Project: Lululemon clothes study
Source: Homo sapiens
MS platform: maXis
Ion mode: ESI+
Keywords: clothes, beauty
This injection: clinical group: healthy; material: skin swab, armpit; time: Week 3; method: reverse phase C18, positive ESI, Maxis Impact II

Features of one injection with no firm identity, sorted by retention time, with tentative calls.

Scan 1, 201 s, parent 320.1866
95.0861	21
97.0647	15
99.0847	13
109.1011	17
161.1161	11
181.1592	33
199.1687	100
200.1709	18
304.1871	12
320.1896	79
Ranked ion formulas (unconfirmed): C18H26NO4+, score 0.60; C15H30NO4S+, score 0.19. Assuming C18H26NO4+: assigned ions: 199.1687 C12H23O2+, 181.1592 C12H21O+, 161.1161 C8H17O3+, 109.1011 C8H13+, 97.0647 C6H9O+, 95.0861 C7H11+. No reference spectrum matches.

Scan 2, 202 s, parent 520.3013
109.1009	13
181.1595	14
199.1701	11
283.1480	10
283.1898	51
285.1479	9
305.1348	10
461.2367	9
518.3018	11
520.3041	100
No formula scored well. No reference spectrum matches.

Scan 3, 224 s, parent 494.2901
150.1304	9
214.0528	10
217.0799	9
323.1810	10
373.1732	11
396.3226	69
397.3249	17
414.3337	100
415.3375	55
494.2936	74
Precursor loses SO3 to 414.3337. No formula scored well. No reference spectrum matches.

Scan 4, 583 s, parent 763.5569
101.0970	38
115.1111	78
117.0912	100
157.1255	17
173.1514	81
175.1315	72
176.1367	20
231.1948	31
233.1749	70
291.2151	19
No formula scored well. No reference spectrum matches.
